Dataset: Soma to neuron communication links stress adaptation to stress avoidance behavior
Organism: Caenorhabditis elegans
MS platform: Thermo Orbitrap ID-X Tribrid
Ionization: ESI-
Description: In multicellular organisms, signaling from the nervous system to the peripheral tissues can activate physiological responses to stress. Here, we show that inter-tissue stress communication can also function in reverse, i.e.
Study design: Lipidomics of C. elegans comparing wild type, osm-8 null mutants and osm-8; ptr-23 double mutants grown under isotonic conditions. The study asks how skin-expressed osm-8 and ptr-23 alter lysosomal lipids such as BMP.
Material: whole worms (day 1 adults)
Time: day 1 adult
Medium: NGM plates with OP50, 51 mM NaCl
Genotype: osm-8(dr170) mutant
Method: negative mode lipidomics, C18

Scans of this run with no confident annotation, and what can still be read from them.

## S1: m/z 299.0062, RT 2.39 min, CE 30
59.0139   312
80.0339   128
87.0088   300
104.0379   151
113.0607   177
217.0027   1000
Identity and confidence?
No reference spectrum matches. No formula scored well. The spectrum may be mixed.

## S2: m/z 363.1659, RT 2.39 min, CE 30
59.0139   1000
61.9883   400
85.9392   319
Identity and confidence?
Composition C16H27O9-; not identified further. A better scan would help confirm this. Estimated probability 0.90. The spectrum may be mixed.
Peak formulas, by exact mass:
59.0139: C2H3O2-

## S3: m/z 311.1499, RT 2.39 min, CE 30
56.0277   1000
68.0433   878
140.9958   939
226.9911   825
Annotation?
Tentative composition C16H23O6-. Another ion of the same compound would help confirm this. The spectrum may be mixed.

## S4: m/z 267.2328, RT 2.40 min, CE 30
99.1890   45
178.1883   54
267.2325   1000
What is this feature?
Composition C17H31O2-; not identified further. A better scan would help confirm this.

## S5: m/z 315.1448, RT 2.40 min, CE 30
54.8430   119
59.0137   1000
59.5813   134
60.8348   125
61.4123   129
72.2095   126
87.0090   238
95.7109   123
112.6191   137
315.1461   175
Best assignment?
Tentative composition C15H23O7-. Estimated probability 0.68. The spectrum may be mixed.
Peak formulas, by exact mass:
315.1461: precursor
87.0090: C3H3O3-
59.0137: C2H3O2-

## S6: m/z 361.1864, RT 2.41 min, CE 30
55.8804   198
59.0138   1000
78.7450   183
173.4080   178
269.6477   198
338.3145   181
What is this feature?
Composition C17H29O8-; not identified further. A better scan would help confirm this. Estimated probability 0.96. The spectrum may be mixed.
Peak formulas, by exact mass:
59.0138: C2H3O2-

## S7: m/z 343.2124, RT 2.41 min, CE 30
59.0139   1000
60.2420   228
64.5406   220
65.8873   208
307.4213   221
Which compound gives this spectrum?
Composition C18H31O6-; not identified further. A better scan would help confirm this. Estimated probability 0.94. The spectrum may be mixed.
Peak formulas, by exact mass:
59.0139: C2H3O2-

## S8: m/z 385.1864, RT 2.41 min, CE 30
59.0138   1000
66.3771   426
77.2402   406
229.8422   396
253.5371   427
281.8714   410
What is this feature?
Tentative composition C19H29O8-. Much of the strong signal is not assigned to this ion. The spectrum may be mixed.

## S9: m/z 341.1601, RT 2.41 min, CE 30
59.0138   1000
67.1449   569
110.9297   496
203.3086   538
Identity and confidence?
Composition C17H25O7-; not identified further. A better scan would help confirm this. The spectrum may be mixed.

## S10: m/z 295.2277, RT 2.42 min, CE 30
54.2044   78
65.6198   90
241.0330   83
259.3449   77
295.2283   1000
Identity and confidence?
Tentative composition C18H31O3-. A better scan would help confirm this.

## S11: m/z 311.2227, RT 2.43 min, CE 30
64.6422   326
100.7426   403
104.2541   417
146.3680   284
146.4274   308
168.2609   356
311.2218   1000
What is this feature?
Tentative composition C18H31O4-. A better scan would help confirm this. The spectrum may be mixed.

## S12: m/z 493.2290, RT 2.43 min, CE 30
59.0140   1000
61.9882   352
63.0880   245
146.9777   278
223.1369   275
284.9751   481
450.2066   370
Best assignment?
Composition C22H37O12-; not identified further. Another ion of the same compound would help confirm this. Much of the strong signal is not assigned to this ion. The spectrum may be mixed.

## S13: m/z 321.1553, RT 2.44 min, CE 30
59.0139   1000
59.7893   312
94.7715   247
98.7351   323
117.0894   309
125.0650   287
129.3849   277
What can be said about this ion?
Tentative composition C14H25O8-. Much of the strong signal is not assigned to this ion.

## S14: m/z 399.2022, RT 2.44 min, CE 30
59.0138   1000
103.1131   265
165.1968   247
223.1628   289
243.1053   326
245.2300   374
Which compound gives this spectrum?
Composition C20H31O8-; not identified further. A better scan would help confirm this. Estimated probability 0.95. The spectrum may be mixed.
Peak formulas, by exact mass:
103.1131: C6H15O-
59.0138: C2H3O2-

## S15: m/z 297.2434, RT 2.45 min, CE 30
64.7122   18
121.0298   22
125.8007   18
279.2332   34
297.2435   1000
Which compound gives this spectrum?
Composition C18H33O3-; not identified further. A better scan would help confirm this.

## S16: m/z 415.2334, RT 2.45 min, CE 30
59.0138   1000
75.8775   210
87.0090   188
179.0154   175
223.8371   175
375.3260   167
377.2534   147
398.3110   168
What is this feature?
Tentative composition C21H35O8-. Estimated probability 0.59. The spectrum may be mixed.
Peak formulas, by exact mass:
87.0090: C3H3O3-
59.0138: C2H3O2-
